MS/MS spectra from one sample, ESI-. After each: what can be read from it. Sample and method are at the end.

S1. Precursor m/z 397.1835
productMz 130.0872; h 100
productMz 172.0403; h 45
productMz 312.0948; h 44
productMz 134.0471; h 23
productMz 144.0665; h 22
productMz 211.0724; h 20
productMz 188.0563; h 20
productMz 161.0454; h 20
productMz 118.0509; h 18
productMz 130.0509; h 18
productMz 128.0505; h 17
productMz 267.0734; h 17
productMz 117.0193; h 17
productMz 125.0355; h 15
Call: Small ions: 161.0454 C6H9O5-, 144.0665 C6H10NO3-, 134.0471 C5H4N5-, 130.0872 C6H12NO2-, 130.0509 C5H8NO3-, 128.0505 C9H6N-, 125.0355 C5H5N2O2-, 118.0509 C4H8NO3-, 117.0193 C4H5O4-. Commonly read as 161.0454 (hexose fragment), 134.0471 (deprotonated adenine), though other structures fit. Tentative formulas, best first: C16H33N2O5S2- (score 0.20, explains 87%); C16H25N6O6- (score 0.10, explains 96%). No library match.

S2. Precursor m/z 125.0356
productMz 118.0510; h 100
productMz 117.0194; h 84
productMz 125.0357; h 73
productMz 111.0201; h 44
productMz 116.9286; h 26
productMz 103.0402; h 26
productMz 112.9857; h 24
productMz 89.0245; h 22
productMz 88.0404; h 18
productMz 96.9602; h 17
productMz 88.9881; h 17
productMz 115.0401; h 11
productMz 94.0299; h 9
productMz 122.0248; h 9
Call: Small ions: 111.0201 C4H3N2O2-, 94.0299 C5H4NO-. Formula: undetermined. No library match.

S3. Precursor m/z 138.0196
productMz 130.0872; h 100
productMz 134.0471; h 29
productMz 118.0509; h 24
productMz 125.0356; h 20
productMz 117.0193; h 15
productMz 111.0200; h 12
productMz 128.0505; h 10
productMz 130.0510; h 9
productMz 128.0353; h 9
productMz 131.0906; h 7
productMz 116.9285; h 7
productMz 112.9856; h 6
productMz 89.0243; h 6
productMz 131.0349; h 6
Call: Formula: undetermined. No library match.

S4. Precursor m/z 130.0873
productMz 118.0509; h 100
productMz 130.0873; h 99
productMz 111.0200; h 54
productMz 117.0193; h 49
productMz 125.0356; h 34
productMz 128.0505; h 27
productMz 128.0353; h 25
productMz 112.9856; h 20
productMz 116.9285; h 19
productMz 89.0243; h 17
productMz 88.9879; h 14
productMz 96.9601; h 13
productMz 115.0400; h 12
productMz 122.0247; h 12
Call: Ion formula probably C6H12NO2-. Some main peaks are unassigned, so the spectrum may be mixed.

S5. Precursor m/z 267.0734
productMz 267.0736; h 100; id C10H11N4O5- precursor
productMz 135.0314; h 78; id C5H3N4O- from *n1cnc2c(=O)nc[nH]c21
Call: Likely Inosine, O=c1nc[nH]c2c1ncn2C1OC(CO)C(O)C1O (C10H12N4O5, [M-H]-). Confidence 0.74.
Candidates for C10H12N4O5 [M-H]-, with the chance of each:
- Inosine, O=c1nc[nH]c2c1ncn2C1OC(CO)C(O)C1O: 0.74
- Allopurinol riboside, OCC1OC(n2ncc3c(O)ncnc32)C(O)C1O: 0.06
- something else: 0.20

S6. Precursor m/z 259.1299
productMz 134.0473; h 100
productMz 172.0405; h 72
productMz 144.0667; h 68; id C6H10NO3-
productMz 211.0725; h 52; id C9H11N2O4-
productMz 184.0616; h 45; id C8H10NO4-
productMz 188.0565; h 42; id C7H10NO5-
productMz 147.0663; h 38; id C6H11O4-
productMz 118.0510; h 37; id C4H8NO3-
productMz 130.0874; h 35; id C6H12NO2-
productMz 181.0719; h 35
productMz 174.9561; h 32
productMz 128.0506; h 26; id C9H6N-
productMz 112.9856; h 25
productMz 142.0510; h 25; id C6H8NO3-
Call: Ion formula probably C11H19N2O5-. The call may need more than this one scan. Confidence 0.66.
Candidates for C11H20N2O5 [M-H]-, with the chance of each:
- gamma-Glutamylleucine, CC(C)CC(NC(=O)CCC(N)C(=O)O)C(=O)O: 0.10
- gamma-Glu-Ile, CCC(C)C(NC(=O)CCC(N)C(=O)O)C(=O)O: 0.08
- something else: 0.82

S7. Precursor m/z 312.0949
productMz 134.0473; h 100; id C5H4N5-
productMz 266.0894; h 12; id C10H12N5O4-
Call: Composition C11H14N5O6-; not identified further. Confidence 1.00.

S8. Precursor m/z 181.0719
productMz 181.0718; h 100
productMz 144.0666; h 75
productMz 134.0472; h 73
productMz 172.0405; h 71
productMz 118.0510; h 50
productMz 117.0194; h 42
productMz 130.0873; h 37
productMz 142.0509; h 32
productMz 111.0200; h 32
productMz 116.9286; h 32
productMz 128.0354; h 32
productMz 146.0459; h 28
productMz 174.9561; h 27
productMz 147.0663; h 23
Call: Ion formula probably C6H13O6-. Some main peaks are unassigned, so the spectrum may be mixed.

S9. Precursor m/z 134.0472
productMz 134.0473; h 100; id C5H4N5- precursor
productMz 107.0364; h 31; id C4H3N4-
productMz 92.0255; h 8; id C4H2N3-
Call: [M-H]- of C5H5N5: Adenine, Nc1nc[nH]c2ncnc1-2. Confidence 0.95.
Candidates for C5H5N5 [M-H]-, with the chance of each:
- Adenine, Nc1nc[nH]c2ncnc1-2: 0.95
- something else: 0.05

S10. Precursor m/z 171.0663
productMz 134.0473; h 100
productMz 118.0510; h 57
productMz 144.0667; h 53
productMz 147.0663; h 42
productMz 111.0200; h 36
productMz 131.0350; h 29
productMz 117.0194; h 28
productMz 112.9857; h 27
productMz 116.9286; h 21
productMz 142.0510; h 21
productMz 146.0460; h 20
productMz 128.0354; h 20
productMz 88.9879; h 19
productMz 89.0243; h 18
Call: Small ions: 142.0510 C6H8NO3-, 131.0350 C5H7O4-, 128.0354 C5H6NO3-, 117.0194 C4H5O4-, 111.0200 C4H3N2O2-, 89.0243 C3H5O3-. Commonly read as 89.0243 (lactate), though other structures fit. Formula: undetermined. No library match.

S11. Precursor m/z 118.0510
productMz 74.0246; h 100; id C2H4NO2- glycinate
productMz 72.0089; h 81; id C2H2NO2-
productMz 118.0510; h 28; id C4H8NO3- precursor
Call: [M-H]- of C4H9NO3: threonine, CC(O)C(N)C(=O)O. Confidence 0.93.
Candidates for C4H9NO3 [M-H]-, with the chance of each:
- threonine, CC(O)C(N)C(=O)O: 0.93
- something else: 0.07

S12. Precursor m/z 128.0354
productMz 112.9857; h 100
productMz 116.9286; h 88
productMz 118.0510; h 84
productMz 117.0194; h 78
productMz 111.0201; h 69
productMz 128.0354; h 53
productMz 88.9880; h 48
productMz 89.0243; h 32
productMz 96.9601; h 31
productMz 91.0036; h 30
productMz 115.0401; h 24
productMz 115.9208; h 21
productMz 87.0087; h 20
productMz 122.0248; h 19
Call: Small ions: 87.0087 C3H3O3-. Formula: undetermined. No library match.

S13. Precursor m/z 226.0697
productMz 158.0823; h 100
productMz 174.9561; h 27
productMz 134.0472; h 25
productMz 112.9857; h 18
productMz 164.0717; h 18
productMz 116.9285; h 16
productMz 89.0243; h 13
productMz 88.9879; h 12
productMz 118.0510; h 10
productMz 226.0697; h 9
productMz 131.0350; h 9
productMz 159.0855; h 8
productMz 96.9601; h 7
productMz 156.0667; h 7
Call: Small ions: 158.0823 C7H12NO3-, 156.0667 C7H10NO3-, 134.0472 C5H4N5-, 131.0350 C5H7O4-, 118.0510 C4H8NO3-, 89.0243 C3H5O3-. Commonly read as 134.0472 (deprotonated adenine), though other structures fit. Formula: undetermined. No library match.

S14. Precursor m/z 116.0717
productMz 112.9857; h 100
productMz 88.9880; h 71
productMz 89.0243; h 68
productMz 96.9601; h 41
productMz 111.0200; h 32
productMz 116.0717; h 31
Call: Composition C5H10NO2-; not identified further. Some main peaks are unassigned, so the spectrum may be mixed.

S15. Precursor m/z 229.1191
productMz 144.0665; h 100; id C6H10NO3-
productMz 225.0879; h 79
productMz 218.1031; h 74
productMz 213.0879; h 38; id C9H13N2O4-
productMz 158.0821; h 28; id C7H12NO3-
productMz 174.9559; h 22
productMz 117.0557; h 19; id C5H9O3-
productMz 145.0505; h 17; id C6H9O4-
productMz 116.9285; h 16
productMz 112.9856; h 15
productMz 156.0665; h 13; id C7H10NO3-
productMz 134.0471; h 12
productMz 89.0243; h 11; id C3H5O3-
productMz 226.0912; h 8
Call: C10H17N2O4-; most likely C10H18N2O4 as [M-H]-. No structure assigned. A better scan would help confirm this. Confidence 0.75.

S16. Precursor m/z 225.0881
productMz 225.0884; h 100; id C10H13N2O4- precursor
productMz 181.0985; h 73; id C9H13N2O2-
productMz 82.0297; h 18; id C4H4NO-
Call: Composition C10H13N2O4-; not identified further. Class: Carboxylic acids and derivatives. Confidence 1.00.

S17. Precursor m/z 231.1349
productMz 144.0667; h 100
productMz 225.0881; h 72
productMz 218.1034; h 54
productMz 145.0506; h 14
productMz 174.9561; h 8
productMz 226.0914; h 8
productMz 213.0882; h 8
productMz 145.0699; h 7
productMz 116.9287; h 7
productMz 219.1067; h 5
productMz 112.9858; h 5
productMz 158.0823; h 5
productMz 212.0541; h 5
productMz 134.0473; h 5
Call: Ion formula probably C10H19N2O4-. Some main peaks are unassigned, so the spectrum may be mixed.

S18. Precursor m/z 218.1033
productMz 88.0403; h 100; id C3H6NO2-
productMz 218.1037; h 46; id C9H16NO5- precursor
productMz 146.0824; h 43; id C6H12NO3- from *NC(=O)C(O)C(C)(C)CO
Call: [M-H]- of C9H17NO5: pantothenic acid, CC(C)(CO)C(O)C(=O)NCCC(=O)O. Class: Organooxygen compounds. Confidence 0.97.
Candidates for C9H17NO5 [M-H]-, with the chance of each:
- pantothenic acid, CC(C)(CO)C(O)C(=O)NCCC(=O)O: 0.97
- something else: 0.03

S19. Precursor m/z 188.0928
productMz 144.0667; h 100; id C6H10NO3-
productMz 145.0506; h 15; id C6H9O4-
productMz 145.0699; h 7
productMz 174.9561; h 6
productMz 116.9286; h 5
productMz 158.0822; h 5; id C7H12NO3-
productMz 134.0473; h 4
productMz 112.9857; h 4
productMz 188.0928; h 4; id C8H14NO4- precursor
productMz 89.0244; h 3
Call: C8H14NO4-; most likely C8H15NO4 as [M-H]-. No structure assigned. Confidence 0.74.

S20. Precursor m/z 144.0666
productMz 144.0667; h 100; id C6H10NO3- precursor
productMz 100.0769; h 24; id C5H10NO-
productMz 116.0716; h 5; id C5H10NO2-
Call: C6H10NO3-; most likely C6H11NO3 as [M-H]-. No structure assigned. Confidence 0.99.
Candidates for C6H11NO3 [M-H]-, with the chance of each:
- 2-formamido-3-methylbutanoic acid, CC(C)C(NC=O)C(=O)O: 0.09
- 3-amino-4-methyl-2-oxopentanoic acid, CC(C)C(N)C(=O)C(=O)O: 0.08
- something else: 0.83

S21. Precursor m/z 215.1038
productMz 129.1035; h 100; id C6H13N2O-
productMz 215.1042; h 52; id C9H15N2O4- precursor
productMz 74.0247; h 39; id C2H4NO2-
Call: C9H15N2O4-; most likely C9H16N2O4 as [M-H]-. No structure assigned. A better scan would help confirm this. Confidence 0.88.

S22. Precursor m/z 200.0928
productMz 144.0665; h 100; id C6H10NO3-
productMz 174.9559; h 42
productMz 118.0510; h 39; id C4H8NO3-
productMz 116.9286; h 34
productMz 112.9857; h 31
productMz 184.0613; h 26; id C8H10NO4-
productMz 145.0506; h 21; id C6H9O4-
productMz 137.0243; h 21; id C7H5O3-
productMz 89.0244; h 20; id C3H5O3-
productMz 158.0821; h 17; id C7H12NO3-
productMz 134.0472; h 17
productMz 111.0200; h 15
productMz 129.0557; h 13; id C6H9O3-
productMz 181.0716; h 13
Call: Ion formula probably C9H14NO4-. Confidence 0.58.

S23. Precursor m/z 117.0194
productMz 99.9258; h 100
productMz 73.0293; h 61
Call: C4H5O4-; most likely C4H6O4 as [M-H]-. No structure assigned.

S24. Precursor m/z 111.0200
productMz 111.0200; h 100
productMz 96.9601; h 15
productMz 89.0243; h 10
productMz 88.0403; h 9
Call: Ion formula probably C4H3N2O2-.

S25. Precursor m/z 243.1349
productMz 144.0666; h 100; id C6H10NO3-
productMz 227.1038; h 76; id C10H15N2O4-
productMz 174.9561; h 72
productMz 184.0615; h 59; id C8H10NO4-
productMz 116.9286; h 55
productMz 243.1350; h 54; id C11H19N2O4- precursor
productMz 112.9857; h 52
productMz 118.0510; h 41; id C4H8NO3-
productMz 158.0823; h 40; id C7H12NO3-
productMz 89.0243; h 34; id C3H5O3-
productMz 134.0472; h 34
productMz 202.0722; h 34
productMz 229.1557; h 33
productMz 215.1038; h 33; id C9H15N2O4-
Call: C11H19N2O4-; most likely C11H20N2O4 as [M-H]-. No structure assigned. A better scan would help confirm this. Confidence 0.92.
Candidates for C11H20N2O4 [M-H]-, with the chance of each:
- CC(=O)NCCCCC(=O)NCCCC(=O)O (in silico): 0.13
- 4-[(2-acetamido-3-methylbutanoyl)amino]butanoic acid, CC(=O)NC(C(=O)NCCCC(=O)O)C(C)C: 0.03
- something else: 0.84

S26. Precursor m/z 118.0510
productMz 74.0246; h 100; id C2H4NO2- glycinate
productMz 72.0089; h 80; id C2H2NO2-
Call: [M-H]- of C4H9NO3: threonine, CC(O)C(N)C(=O)O. Confidence 0.93.
Candidates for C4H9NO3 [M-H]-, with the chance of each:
- threonine, CC(O)C(N)C(=O)O: 0.93
- something else: 0.07

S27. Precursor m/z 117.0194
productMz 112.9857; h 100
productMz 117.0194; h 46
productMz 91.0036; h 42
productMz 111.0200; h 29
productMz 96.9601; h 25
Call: C4H5O4-; most likely C4H6O4 as [M-H]-. No structure assigned. Some main peaks are unassigned, so the spectrum may be mixed.

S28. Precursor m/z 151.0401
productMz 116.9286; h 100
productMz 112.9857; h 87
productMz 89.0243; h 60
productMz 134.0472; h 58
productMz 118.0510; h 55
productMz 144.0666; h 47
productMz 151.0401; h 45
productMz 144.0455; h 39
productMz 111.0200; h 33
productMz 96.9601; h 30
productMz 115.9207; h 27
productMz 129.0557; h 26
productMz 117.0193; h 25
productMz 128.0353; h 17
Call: Small ions: 111.0200 C4H3N2O2-. Formula: undetermined. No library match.

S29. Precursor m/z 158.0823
productMz 88.0403; h 100; id C3H6NO2-
productMz 158.0823; h 39; id C7H12NO3- precursor
productMz 116.0717; h 22; id C5H10NO2-
Call: Composition C7H12NO3-; not identified further. Confidence 0.98.
